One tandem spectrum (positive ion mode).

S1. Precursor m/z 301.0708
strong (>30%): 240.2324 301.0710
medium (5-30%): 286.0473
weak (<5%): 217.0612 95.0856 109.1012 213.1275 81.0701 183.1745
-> Best ion formula, uncertain: C16H13O6+. This spectrum alone may not be enough to confirm it. Some main peaks are unassigned, so the spectrum may be mixed. RT = 9.1 min

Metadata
Source given for the study: environmental samples
Mass spectrometer: Q Exactive
Material: aerosol filter extract
Title: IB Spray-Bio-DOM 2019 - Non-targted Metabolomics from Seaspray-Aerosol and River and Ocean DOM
